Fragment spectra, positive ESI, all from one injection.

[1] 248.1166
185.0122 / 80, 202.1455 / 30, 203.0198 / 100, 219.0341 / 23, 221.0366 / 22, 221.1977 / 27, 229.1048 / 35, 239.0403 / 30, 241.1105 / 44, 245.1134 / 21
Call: Best ion formula, uncertain: C10H19ClN3O2+. This scan alone may not settle the call. Much of the strong signal is not assigned to this ion. Eluted at 410 s.

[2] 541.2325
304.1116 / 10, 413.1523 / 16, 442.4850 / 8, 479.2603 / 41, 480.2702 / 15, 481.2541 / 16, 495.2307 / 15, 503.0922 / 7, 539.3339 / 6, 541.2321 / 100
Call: Tentative formulas, best first: C24H37N4O8S+ (61% of fragment height). Eluted at 410 s.

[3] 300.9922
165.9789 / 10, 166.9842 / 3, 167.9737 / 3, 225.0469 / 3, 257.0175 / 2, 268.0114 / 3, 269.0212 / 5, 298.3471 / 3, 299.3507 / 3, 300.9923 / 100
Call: The ion is C14H9N2S3+. This scan alone may not settle the call. Eluted at 414 s.

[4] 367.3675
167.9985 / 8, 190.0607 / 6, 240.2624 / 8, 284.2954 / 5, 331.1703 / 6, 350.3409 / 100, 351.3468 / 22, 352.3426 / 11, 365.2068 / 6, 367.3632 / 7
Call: Mass differences fit NH3 to 350.3409. Ion C23H47N2O+, likely [M+H]+ of C23H46N2O; structure open. Likely class: Fatty Acyls. Eluted at 422 s.

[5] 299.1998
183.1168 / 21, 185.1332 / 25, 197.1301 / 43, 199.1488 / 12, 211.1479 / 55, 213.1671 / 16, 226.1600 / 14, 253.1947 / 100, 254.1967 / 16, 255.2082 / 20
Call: Mass differences fit CH2O2 to 253.1947. The ion is C20H27O2+. This scan alone may not settle the call. Eluted at 431 s.
Possible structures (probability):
- 0.07 CC(C)c1ccc2c(c1)C(O)CC1C(C)(C(=O)O)CCCC21C as [M+H-H2O]+
- 0.03 CC(C)c1ccc2c(c1)C=CC1C(C)(C(=O)O)CCCC21C as [M+H]+
- 0.90 not listed

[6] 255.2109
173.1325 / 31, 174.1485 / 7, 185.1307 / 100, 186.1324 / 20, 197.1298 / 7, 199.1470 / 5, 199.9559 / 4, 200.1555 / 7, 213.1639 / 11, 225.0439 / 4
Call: Mass differences fit C3H6 to 213.1639. Best ion formula, uncertain: C19H27+. Possibly formed in the source. Eluted at 432 s.

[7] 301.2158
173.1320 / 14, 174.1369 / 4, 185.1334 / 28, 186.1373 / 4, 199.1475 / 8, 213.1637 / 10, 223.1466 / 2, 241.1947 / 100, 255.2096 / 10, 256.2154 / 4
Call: Mass differences fit CH2O2 to 255.2096, C2H4O2 to 241.1947. Ion C20H29O2+, likely [M+H]+ of C20H28O2; structure open. Eluted at 434 s.
Possible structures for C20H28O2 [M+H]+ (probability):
- 0.29 dehydroabietic acid, CC(C)c1ccc2c(c1)CCC1C(C)(C(=O)O)CCCC21C
- 0.04 CC1(C)CCC(C)(C)c2cc3c(cc21)CCCC3CC(=O)O
- 0.67 not listed

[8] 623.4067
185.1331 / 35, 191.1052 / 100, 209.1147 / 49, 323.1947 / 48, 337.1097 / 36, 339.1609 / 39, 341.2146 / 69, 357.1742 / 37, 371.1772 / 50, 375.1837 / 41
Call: The ion is C40H56NaO4+. This scan alone may not settle the call. Much of the strong signal is not assigned to this ion. Eluted at 434 s.

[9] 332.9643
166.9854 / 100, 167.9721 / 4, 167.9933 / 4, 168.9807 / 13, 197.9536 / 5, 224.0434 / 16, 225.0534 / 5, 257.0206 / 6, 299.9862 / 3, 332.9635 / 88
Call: Likely inorganic or metal-containing ion. Eluted at 438 s.

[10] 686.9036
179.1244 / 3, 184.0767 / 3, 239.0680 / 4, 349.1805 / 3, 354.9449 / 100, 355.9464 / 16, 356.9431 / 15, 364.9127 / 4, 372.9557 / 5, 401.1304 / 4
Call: Likely inorganic or metal-containing ion. Eluted at 439 s.

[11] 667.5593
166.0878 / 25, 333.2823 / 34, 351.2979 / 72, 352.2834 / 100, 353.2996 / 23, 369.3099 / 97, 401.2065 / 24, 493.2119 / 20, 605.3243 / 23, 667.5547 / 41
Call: Best ion formula, uncertain: C39H75N2O6+. This scan alone may not settle the call. Eluted at 441 s.

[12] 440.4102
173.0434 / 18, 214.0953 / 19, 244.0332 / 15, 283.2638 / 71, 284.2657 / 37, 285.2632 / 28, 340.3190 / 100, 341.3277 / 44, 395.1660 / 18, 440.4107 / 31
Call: Best ion formula, uncertain: C27H54NO3+. Eluted at 443 s.

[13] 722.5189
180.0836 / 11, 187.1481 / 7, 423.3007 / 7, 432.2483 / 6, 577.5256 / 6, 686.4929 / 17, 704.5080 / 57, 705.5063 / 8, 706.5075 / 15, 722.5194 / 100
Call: Mass differences fit H2O to 704.5080. Best ion formula, uncertain: C41H72NO9+. This scan alone may not settle the call. Eluted at 445 s.

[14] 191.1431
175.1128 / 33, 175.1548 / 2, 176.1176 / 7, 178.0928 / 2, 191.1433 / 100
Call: The ion is C13H19O+. This scan alone may not settle the call. Eluted at 447 s.

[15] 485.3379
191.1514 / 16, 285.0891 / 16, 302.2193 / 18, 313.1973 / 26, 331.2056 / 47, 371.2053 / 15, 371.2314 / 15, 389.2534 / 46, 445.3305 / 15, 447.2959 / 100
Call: Best ion formula, uncertain: C29H45N2O4+. This scan alone may not settle the call. Much of the strong signal is not assigned to this ion. Eluted at 448 s.

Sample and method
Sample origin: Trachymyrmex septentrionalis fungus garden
Mass spectrometer: maXis
Run details: method: C18 reversed phase, ESI, maXis Q-TOF; extract: dichloromethane/methanol; material: fungus garden
Dataset: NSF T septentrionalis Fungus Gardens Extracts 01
